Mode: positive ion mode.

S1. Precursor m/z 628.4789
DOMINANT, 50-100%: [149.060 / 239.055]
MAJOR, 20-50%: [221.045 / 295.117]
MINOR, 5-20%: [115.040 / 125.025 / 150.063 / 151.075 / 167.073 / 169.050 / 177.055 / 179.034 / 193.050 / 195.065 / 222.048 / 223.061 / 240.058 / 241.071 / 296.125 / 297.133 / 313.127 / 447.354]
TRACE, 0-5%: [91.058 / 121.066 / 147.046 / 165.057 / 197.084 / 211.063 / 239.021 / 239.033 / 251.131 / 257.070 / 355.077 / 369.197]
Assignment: Tentative composition C35H66NO8+. (p = 0.64). It comes off at 6.4 min.
Peaks:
- m/z 149.060 C9H9O2+
- m/z 151.075 C9H11O2+
- m/z 169.050 C8H9O4+
- m/z 177.055 C10H9O3+
- m/z 179.034 C9H7O4+
- m/z 193.050 C10H9O4+
- m/z 195.065 C10H11O4+
- m/z 221.045 C11H9O5+
- m/z 223.061 C11H11O5+
- m/z 239.055 C11H11O6+
- m/z 241.071 C11H13O6+
- m/z 295.117 C15H19O6+
- m/z 297.133 C15H21O6+

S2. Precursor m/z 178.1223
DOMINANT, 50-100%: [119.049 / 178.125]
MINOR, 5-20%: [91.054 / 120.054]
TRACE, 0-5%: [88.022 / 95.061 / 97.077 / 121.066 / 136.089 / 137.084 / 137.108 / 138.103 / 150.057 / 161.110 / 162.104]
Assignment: Precursor loses C3H9N to 119.049. Tentative formulas, best first: C11H16NO+, score 0.30. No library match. It comes off at 6.3 min.

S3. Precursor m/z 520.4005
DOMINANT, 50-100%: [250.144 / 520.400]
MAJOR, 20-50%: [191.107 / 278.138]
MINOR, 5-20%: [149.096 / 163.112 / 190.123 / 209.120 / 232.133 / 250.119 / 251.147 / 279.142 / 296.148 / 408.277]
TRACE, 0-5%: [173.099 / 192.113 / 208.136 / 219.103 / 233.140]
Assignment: Tentative formulas, best first: C31H54NO5+, score 0.76. Assuming C31H54NO5+: peaks explained: 296.148 C15H22NO5+, 278.138 C15H20NO4+, 250.144 C14H20NO3+, 232.133 C14H18NO2+, 191.107 C12H15O2+, 190.123 C12H16NO+, 163.112 C11H15O+, 149.096 C10H13O+. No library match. It comes off at 6.3 min.

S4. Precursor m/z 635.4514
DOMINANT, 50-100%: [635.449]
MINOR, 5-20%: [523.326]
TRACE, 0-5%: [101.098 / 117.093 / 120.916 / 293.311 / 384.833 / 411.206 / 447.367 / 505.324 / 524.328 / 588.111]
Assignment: Tentative composition C35H64NaO8+. A better scan would help confirm this. It comes off at 6.2 min.

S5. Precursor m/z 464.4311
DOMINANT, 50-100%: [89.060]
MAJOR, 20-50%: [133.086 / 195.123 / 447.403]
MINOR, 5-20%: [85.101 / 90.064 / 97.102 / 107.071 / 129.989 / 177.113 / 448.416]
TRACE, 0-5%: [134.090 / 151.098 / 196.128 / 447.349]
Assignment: Tentatively 2-[2-[2-(2-octadecoxyethoxy)ethoxy]ethoxy]ethanol, CCCCCCCCCCCCCCCCCCOCCOCCOCCOCCO or a related isomer (C26H54O5, [M+NH4]+). (p = 0.69). It comes off at 6.3 min.
Structure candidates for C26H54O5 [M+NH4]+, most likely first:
- 2-[2-[2-(2-octadecoxyethoxy)ethoxy]ethoxy]ethanol, CCCCCCCCCCCCCCCCCCOCCOCCOCCOCCO 69%
- other 31%
Peaks:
- m/z 85.101 C6H13+
- m/z 97.102 C7H13+
- m/z 107.071 C4H11O3+
- m/z 195.123 C8H19O5+
- m/z 447.403 C26H55O5+ loss of NH3

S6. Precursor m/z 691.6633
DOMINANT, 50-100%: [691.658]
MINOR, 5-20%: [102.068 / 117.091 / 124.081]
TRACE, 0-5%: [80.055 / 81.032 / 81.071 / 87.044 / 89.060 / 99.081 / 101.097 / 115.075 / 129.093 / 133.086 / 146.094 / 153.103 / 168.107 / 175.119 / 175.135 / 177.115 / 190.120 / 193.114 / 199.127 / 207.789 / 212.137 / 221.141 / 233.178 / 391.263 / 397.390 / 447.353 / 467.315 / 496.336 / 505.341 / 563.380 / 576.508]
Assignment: Formula: undetermined. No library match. It comes off at 6.5 min.

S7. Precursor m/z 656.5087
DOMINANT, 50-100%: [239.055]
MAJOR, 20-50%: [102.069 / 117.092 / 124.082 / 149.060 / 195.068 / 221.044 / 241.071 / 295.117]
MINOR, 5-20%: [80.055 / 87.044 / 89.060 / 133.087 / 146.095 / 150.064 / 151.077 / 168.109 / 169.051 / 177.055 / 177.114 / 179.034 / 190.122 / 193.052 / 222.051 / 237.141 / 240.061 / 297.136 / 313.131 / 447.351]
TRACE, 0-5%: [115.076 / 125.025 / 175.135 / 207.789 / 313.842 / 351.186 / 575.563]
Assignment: Tentative composition C37H70NO8+. A better scan would help confirm this. (p = 0.66). It comes off at 6.4 min.
Peaks:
- m/z 87.044 C4H7O2+
- m/z 115.076 C6H11O2+
- m/z 149.060 C9H9O2+
- m/z 169.051 C8H9O4+
- m/z 177.055 C10H9O3+
- m/z 179.034 C9H7O4+
- m/z 190.122 C12H16NO+
- m/z 195.068 C13H9NO+•
- m/z 221.044 C11H9O5+
- m/z 239.055 C11H11O6+
- m/z 241.071 C11H13O6+
- m/z 295.117 C15H19O6+

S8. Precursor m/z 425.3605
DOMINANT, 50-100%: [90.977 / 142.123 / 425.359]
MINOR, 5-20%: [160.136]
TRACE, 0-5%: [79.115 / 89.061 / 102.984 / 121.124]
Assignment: Composition C24H50NaO4+; not identified further. This ion alone may not settle the call. Much of the strong signal is not assigned to this ion. It comes off at 6.3 min.

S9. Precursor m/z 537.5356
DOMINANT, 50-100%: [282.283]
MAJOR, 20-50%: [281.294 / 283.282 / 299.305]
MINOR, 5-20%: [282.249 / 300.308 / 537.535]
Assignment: Tentative composition C34H69N2O2+. The call may need more than this one scan. Much of the strong signal is not assigned to this ion. It comes off at 6.4 min.

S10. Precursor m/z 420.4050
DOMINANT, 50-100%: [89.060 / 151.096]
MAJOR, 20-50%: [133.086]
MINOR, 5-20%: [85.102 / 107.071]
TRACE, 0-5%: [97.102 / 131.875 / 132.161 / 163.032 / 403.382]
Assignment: Tentatively 2-[2-(2-octadecoxyethoxy)ethoxy]ethanol, CCCCCCCCCCCCCCCCCCOCCOCCOCCO or a related isomer (C24H50O4, [M+NH4]+). (p = 0.66). It comes off at 6.3 min.
Structure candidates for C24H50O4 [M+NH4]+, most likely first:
- 2-[2-(2-octadecoxyethoxy)ethoxy]ethanol, CCCCCCCCCCCCCCCCCCOCCOCCOCCO 66%
- CC(C)CCCCCCCCCCCCCCCOCCOCCOCCO (in silico) 3%
- other 31%
Peaks:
- m/z 85.102 C6H13+
- m/z 107.071 C4H11O3+
- m/z 151.096 C6H15O4+

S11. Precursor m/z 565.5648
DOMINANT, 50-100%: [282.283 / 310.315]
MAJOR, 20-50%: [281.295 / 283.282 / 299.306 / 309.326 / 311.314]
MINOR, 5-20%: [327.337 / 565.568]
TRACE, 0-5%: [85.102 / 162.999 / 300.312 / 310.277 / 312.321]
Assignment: Tentative composition C36H73N2O2+. A better scan would help confirm this. Much of the strong signal is not assigned to this ion. It comes off at 6.3 min.

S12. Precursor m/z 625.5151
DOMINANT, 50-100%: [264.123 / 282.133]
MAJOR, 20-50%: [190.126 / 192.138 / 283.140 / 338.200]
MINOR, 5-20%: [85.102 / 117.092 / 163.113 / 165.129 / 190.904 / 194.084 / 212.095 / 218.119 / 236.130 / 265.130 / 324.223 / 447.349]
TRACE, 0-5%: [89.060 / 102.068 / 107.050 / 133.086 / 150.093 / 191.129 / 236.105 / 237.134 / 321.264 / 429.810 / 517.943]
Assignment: Formula: undetermined. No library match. It comes off at 6.2 min.

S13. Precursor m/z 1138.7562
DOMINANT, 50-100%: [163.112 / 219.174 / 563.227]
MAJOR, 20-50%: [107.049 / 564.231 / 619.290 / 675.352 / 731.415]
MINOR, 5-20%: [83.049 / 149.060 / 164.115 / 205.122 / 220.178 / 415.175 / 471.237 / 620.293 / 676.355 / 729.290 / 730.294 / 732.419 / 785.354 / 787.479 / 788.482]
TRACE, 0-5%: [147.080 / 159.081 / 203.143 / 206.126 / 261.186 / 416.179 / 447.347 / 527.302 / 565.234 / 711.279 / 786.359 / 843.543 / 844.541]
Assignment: Tentative composition C69H104NO12+. (p = 0.55). It comes off at 6.3 min.
Structure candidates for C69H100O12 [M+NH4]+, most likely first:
- CC(C)(C)c1cc(CCC(=O)OC(OC(=O)CCc2cc(C(C)(C)C)c(O)c(C(C)(C)C)c2)(OC(=O)CCc2cc(C(C)(C)C)c(O)c(C(C)(C)C)c2)OC(=O)CCc2cc(C(C)(C)C)c(O)c(C(C)(C)C)c2)cc(C(C)(C)C)c1O 11%
- CC(C)(C)c1cc(CCC(=O)OCC(COC(=O)CCc2cc(C(C)(C)C)c(O)c(C(C)(C)C)c2)(COC(=O)CCc2cc(C(C)(C)C)c(O)c(C(C)(C)C)c2)COC(=O)CCc2cc(C(C)(C)C)c(O)c(C(C)(C)C)c2)ccc1O 9%
- other 80%
Peaks:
- m/z 83.049 C5H7O+
- m/z 107.049 C7H7O+
- m/z 149.060 C9H9O2+
- m/z 163.112 C11H15O+
- m/z 203.143 C14H19O+
- m/z 205.122 C13H17O2+
- m/z 219.174 C15H23O+
- m/z 415.175 C23H27O7+
- m/z 471.237 C27H35O7+
- m/z 675.352 C40H51O9+
- m/z 729.290 C41H45O12+
- m/z 731.415 C44H59O9+
- m/z 785.354 C45H53O12+
- m/z 787.479 C48H67O9+
- m/z 843.543 C52H75O9+

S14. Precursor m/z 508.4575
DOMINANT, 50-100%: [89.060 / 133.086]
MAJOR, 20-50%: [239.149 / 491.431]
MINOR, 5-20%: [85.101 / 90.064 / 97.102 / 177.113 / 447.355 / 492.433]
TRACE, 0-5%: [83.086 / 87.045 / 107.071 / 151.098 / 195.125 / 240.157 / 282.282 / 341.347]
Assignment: Tentatively 2-[2-[2-[2-(2-octadecoxyethoxy)ethoxy]ethoxy]ethoxy]ethanol, CCCCCCCCCCCCCCCCCCOCCOCCOCCOCCOCCO or a related isomer (C28H58O6, [M+NH4]+). Likely class: Organooxygen compounds. (p = 0.59). It comes off at 6.3 min.
Structure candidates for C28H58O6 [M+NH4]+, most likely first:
- 2-[2-[2-[2-(2-octadecoxyethoxy)ethoxy]ethoxy]ethoxy]ethanol, CCCCCCCCCCCCCCCCCCOCCOCCOCCOCCOCCO 59%
- other 41%
Peaks:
- m/z 85.101 C6H13+
- m/z 97.102 C7H13+
- m/z 239.149 C10H23O6+
- m/z 491.431 C28H59O6+ loss of NH3

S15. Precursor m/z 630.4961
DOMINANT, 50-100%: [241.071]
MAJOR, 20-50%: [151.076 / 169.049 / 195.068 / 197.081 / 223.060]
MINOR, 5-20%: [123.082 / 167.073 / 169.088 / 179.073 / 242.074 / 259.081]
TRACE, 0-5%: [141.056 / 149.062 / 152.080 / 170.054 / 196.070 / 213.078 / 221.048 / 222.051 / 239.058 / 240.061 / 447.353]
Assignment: Tentative composition C35H68NO8+. (p = 0.82). It comes off at 6.2 min.
Peaks:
- m/z 151.076 C9H11O2+
- m/z 169.049 C8H9O4+
- m/z 195.068 C13H9NO+•
- m/z 197.081 C10H13O4+
- m/z 223.060 C11H11O5+
- m/z 241.071 C11H13O6+
- m/z 259.081 C11H15O7+

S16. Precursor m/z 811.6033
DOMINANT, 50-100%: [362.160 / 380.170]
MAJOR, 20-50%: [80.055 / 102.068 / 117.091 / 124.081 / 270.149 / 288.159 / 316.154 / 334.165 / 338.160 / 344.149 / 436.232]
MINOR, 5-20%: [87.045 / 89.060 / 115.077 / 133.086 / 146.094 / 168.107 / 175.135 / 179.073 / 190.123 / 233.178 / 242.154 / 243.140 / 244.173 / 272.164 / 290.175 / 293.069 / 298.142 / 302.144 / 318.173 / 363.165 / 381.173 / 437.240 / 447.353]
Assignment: Formula: undetermined. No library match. It comes off at 6.4 min.

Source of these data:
Species: Zea mays
Mass spectrometer: Q-Exactive
Preparation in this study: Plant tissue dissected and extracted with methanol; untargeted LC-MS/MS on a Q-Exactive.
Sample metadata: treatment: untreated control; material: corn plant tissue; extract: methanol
Title: Corn-Bacillus Interaction V
